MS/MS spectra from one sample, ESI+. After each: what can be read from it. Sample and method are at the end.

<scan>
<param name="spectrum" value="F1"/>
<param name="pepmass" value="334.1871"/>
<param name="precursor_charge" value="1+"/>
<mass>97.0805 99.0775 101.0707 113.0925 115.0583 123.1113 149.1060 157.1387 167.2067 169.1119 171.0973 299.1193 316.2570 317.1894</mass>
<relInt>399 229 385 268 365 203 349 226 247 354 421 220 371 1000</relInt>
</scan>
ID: Low-mass fragments fit 101.0707 C4H9N2O+. Retention 1.9 min.

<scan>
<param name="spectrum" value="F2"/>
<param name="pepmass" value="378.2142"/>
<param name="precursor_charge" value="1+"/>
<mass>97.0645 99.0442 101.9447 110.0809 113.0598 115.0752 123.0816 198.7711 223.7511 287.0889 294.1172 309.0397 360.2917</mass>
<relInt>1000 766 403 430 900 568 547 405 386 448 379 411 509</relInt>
<annotation>"C6H9O+" "C5H7O2+" "" "" "C6H9O2+" "C6H11O2+" "C8H11O+" "" "" "" "C11H20NO8+ loss of C6H12" "" ""</annotation>
</scan>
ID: Ion formula probably C17H32NO8+. This scan alone may not settle the call. (p = 0.75). Retention 1.9 min.

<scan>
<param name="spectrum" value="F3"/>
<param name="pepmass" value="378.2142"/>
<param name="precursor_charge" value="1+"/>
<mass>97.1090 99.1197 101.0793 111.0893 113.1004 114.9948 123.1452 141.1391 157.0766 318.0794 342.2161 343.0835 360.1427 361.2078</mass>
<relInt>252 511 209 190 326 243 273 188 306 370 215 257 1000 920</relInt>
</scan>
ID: Ion formula probably C17H32NO8+. This scan alone may not settle the call. Much of the strong signal is not assigned to this ion. Retention 1.9 min.

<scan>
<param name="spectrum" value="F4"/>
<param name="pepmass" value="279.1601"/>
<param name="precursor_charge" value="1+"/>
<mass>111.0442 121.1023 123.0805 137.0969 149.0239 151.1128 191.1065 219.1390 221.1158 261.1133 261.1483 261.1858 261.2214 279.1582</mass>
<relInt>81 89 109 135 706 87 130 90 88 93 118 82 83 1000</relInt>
<annotation>"C6H7O2+" "C9H13+" "C8H11O+" "C9H13O+" "C8H5O3+" "C10H15O+" "C12H15O2+ loss of C4H8O2" "C14H19O2+ loss of C2H4O2" "C13H17O3+ loss of C3H6O" "" "C16H21O3+ loss of H2O" "" "" "C16H23O4+ precursor"</annotation>
</scan>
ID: Ion C16H23O4+, likely [M+H]+ of C16H22O4; structure open. (p = 0.84). Retention 2.0 min.
Structure candidates for C16H22O4 [M+H]+, most likely first: Dibutyl phthalate, CCCCOC(=O)c1ccccc1C(=O)OCCCC 0.16; Octyl hydrogen phthalate, CCCCCCCCOC(=O)c1ccccc1C(=O)O 0.04; bis(prop-1-ynyl) decanedioate, CC#COC(=O)CCCCCCCCC(=O)OC#CC 0.03; other 0.77

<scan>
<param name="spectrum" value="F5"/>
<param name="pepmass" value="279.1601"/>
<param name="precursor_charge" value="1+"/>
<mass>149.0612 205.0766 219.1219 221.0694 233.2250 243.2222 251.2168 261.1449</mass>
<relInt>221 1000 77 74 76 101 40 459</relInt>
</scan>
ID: Composition C16H23O4+; not identified further. This scan alone may not settle the call. Much of the strong signal is not assigned to this ion. Retention 2.0 min.

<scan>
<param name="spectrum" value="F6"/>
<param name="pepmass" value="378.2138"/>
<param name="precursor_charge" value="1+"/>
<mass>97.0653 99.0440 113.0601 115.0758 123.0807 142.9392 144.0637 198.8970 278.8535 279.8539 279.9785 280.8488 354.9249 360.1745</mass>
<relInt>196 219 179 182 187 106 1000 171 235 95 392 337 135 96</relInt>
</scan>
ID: Ion formula probably C17H32NO8+. This scan alone may not settle the call. Retention 2.1 min.

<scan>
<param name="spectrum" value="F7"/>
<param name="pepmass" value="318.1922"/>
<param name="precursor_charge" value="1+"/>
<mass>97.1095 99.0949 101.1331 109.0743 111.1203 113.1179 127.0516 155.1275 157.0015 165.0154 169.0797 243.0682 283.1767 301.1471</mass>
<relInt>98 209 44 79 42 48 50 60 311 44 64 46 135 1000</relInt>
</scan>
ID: Composition C15H28NO6+; not identified further. This scan alone may not settle the call. Much of the strong signal is not assigned to this ion. Retention 2.2 min.

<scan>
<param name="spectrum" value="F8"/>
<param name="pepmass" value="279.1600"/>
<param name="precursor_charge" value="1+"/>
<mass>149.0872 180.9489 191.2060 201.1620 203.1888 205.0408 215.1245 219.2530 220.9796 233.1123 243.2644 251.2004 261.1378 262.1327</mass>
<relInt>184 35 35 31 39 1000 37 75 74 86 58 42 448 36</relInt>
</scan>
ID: Ion formula probably C16H23O4+. This scan alone may not settle the call. Much of the strong signal is not assigned to this ion. Retention 2.2 min.

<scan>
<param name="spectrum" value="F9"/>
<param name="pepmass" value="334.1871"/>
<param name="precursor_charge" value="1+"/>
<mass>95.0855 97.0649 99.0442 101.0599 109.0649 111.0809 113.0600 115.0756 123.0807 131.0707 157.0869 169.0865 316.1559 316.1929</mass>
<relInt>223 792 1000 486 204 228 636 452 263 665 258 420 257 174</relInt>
<annotation>"C7H11+" "C6H9O+" "C5H7O2+" "C5H9O2+" "C7H9O+" "C7H11O+" "C6H9O2+" "C6H11O2+" "C8H11O+" "C6H11O3+" "C8H13O3+" "C9H13O3+" "" ""</annotation>
</scan>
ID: Ion C15H28NO7+, likely [M+NH4]+ of C15H24O7; structure open. This scan alone may not settle the call. (p = 0.73). Retention 2.3 min.

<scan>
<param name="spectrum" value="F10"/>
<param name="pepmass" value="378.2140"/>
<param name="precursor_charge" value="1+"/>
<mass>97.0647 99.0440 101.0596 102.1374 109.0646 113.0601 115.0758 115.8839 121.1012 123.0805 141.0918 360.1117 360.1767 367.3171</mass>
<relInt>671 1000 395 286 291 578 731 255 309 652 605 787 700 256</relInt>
<annotation>"C6H9O+" "C5H7O2+" "C5H9O2+" "" "C7H9O+" "C6H9O2+" "C6H11O2+" "" "C9H13+" "C8H11O+" "C8H13O2+" "" "" ""</annotation>
</scan>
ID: Ion formula probably C17H32NO8+. This scan alone may not settle the call. (p = 0.72). Retention 2.3 min.

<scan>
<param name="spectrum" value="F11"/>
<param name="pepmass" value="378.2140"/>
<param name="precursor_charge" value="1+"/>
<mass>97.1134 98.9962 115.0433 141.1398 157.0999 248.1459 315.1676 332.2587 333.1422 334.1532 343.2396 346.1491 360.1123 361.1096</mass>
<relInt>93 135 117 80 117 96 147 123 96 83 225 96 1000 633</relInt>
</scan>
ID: Ion formula probably C17H32NO8+. This scan alone may not settle the call. Retention 2.3 min.

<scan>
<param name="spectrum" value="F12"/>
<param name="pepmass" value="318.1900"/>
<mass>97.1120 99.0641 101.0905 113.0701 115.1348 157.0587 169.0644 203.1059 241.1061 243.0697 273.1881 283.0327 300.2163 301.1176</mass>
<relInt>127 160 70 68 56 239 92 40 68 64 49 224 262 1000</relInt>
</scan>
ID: Composition C15H28NO6+; not identified further. This scan alone may not settle the call. Much of the strong signal is not assigned to this ion. Retention 2.4 min.

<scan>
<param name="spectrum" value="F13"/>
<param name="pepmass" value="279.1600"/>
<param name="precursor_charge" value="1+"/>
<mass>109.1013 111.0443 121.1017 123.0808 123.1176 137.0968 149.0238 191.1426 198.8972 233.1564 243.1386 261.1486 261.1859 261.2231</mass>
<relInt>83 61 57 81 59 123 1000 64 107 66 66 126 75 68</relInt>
<annotation>"C8H13+" "C6H7O2+" "C9H13+" "C8H11O+" "C9H15+" "C9H13O+" "C8H5O3+" "C13H19O+ loss of C3H4O3" "" "" "C16H19O2+ loss of 2 H2O" "C16H21O3+ loss of H2O" "" ""</annotation>
</scan>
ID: Ion C16H23O4+, likely [M+H]+ of C16H22O4; structure open. (p = 1.00). Retention 2.4 min.
Structure candidates for C16H22O4 [M+H]+, most likely first: Octyl hydrogen phthalate, CCCCCCCCOC(=O)c1ccccc1C(=O)O 0.13; Dibutyl phthalate, CCCCOC(=O)c1ccccc1C(=O)OCCCC 0.04; other 0.83

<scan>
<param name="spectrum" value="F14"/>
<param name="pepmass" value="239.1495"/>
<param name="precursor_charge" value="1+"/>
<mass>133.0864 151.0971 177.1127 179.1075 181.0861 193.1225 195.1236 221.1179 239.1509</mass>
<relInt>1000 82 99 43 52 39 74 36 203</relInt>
<annotation>"C6H13O3+" "C6H15O4+ loss of C4H8O2" "C8H17O4+ loss of C2H6O2" "" "" "" "C8H19O5+ loss of C2H4O" "" "C10H23O6+ precursor"</annotation>
</scan>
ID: Likely pentaethylene glycol, OCCOCCOCCOCCOCCO (C10H22O6, [M+H]+). Class: Organooxygen compounds. (p = 0.89). Retention 2.4 min.
Structure candidates for C10H22O6 [M+H]+, most likely first: pentaethylene glycol, OCCOCCOCCOCCOCCO 0.89; other 0.11

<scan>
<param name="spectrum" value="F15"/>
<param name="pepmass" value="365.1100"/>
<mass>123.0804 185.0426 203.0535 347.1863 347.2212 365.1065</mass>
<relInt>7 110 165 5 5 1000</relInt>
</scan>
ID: Ranked ion formulas (unconfirmed): C18H16F3N2O3+ (score 0.19, explains 85%); C21H15F2N2O2+ (score 0.08, explains 85%). Retention 2.4 min.

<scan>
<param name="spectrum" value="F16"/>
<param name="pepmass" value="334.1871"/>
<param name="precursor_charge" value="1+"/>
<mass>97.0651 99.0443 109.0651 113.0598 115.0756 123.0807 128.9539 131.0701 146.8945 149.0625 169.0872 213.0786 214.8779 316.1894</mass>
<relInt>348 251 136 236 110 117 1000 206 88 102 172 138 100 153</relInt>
<annotation>"C6H9O+" "C5H7O2+" "C7H9O+" "C6H9O2+" "C6H11O2+" "C8H11O+" "" "C6H11O3+" "" "" "C9H13O3+" "" "" ""</annotation>
</scan>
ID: Ion C15H28NO7+, likely [M+NH4]+ of C15H24O7; structure open. This scan alone may not settle the call. (p = 0.75). Retention 2.5 min.

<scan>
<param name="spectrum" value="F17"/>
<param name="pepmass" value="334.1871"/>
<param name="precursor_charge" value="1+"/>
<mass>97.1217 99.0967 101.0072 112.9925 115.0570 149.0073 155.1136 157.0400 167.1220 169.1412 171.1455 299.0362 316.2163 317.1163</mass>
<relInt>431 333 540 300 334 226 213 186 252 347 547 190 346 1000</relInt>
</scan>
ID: Composition C15H28NO7+; not identified further. This scan alone may not settle the call. Retention 2.5 min.

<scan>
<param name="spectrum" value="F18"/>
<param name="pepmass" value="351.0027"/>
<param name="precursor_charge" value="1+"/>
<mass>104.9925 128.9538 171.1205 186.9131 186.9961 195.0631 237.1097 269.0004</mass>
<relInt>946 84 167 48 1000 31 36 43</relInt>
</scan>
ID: Reads as salt cluster ion (C8H12O8Na5+). (p = 0.97). Retention 2.6 min.

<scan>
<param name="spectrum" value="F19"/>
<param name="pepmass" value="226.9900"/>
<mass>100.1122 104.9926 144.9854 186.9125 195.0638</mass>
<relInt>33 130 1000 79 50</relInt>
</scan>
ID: Reads as salt cluster ion (C4H7O5Na4+). (p = 0.97). Retention 2.6 min.

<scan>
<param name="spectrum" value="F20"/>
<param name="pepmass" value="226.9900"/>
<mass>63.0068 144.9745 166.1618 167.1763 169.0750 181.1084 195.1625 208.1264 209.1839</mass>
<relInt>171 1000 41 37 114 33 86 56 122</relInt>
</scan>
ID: Reads as salt cluster ion (C4H7O5Na4+). This scan alone may not settle the call. (p = 0.95). Retention 2.6 min.

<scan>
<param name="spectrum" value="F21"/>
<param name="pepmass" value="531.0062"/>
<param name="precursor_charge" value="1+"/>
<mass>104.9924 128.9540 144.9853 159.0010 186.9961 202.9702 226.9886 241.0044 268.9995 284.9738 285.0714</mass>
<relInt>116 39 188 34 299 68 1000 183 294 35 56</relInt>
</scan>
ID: Reads as inorganic or metal-containing ion. This scan alone may not settle the call. (p = 0.72). Retention 2.6 min.

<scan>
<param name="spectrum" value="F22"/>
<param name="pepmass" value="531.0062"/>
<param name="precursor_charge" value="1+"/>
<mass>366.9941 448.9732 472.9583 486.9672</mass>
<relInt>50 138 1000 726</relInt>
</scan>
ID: Reads as inorganic or metal-containing ion. This scan alone may not settle the call. (p = 0.73). Retention 2.7 min.

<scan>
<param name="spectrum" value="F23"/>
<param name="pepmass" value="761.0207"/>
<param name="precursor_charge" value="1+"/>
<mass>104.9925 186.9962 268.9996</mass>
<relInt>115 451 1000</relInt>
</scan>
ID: Reads as salt cluster ion (C18H27O18Na10+). (p = 0.85). Retention 2.7 min.

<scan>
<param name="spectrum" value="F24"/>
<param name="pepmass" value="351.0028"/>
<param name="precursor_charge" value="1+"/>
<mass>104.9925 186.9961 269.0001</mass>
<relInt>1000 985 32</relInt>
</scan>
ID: Reads as salt cluster ion (C8H12O8Na5+). (p = 0.97). Retention 2.7 min.

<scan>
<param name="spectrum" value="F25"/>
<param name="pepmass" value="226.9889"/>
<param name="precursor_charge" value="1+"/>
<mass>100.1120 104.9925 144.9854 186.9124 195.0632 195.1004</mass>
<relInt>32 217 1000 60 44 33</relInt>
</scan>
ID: Reads as salt cluster ion (C4H7O5Na4+). (p = 0.97). Retention 2.7 min.

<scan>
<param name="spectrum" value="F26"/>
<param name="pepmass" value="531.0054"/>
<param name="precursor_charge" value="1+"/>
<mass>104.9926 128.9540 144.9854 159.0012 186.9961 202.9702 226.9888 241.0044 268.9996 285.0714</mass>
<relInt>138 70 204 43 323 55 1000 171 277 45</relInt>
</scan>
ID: Reads as inorganic or metal-containing ion. This scan alone may not settle the call. (p = 0.78). Retention 2.8 min.

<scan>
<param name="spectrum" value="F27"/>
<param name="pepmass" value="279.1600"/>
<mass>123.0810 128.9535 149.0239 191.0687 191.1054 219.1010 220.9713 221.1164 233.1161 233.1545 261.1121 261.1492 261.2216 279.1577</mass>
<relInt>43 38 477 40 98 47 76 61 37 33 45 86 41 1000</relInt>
<annotation>"C8H11O+" "" "C8H5O3+" "C11H11O3+ loss of C5H12O" "C12H15O2+ loss of C4H8O2" "C13H15O3+ loss of C3H8O" "" "C13H17O3+ loss of C3H6O" "C14H17O3+ loss of C2H6O" "C15H21O2+ loss of CH2O2" "" "C16H21O3+ loss of H2O" "" "C16H23O4+ precursor"</annotation>
</scan>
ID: Ion C16H23O4+, likely [M+H]+ of C16H22O4; structure open. (p = 1.00). Retention 2.9 min.
Structure candidates for C16H22O4 [M+H]+, most likely first: Dibutyl phthalate, CCCCOC(=O)c1ccccc1C(=O)OCCCC 0.29; Diisobutyl phthalate, CC(C)COC(=O)c1ccccc1C(=O)OCC(C)C 0.05; Octyl hydrogen phthalate, CCCCCCCCOC(=O)c1ccccc1C(=O)O 0.04; other 0.62

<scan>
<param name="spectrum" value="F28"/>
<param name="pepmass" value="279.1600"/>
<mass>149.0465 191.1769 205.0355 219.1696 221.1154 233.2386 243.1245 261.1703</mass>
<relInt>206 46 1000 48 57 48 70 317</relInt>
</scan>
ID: Composition C16H23O4+; not identified further. This scan alone may not settle the call. Much of the strong signal is not assigned to this ion. Retention 2.9 min.

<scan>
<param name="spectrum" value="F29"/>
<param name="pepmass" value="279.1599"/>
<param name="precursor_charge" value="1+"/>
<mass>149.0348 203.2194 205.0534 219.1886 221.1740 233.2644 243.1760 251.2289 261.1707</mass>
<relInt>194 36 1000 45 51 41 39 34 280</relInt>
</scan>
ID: Composition C16H23O4+; not identified further. This scan alone may not settle the call. Much of the strong signal is not assigned to this ion. Retention 3.0 min.

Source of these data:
Mass spectrometer: LTQ Velos ETD
Run type: blank
Method: lipidomics LC-MS/MS positive mode
Dataset: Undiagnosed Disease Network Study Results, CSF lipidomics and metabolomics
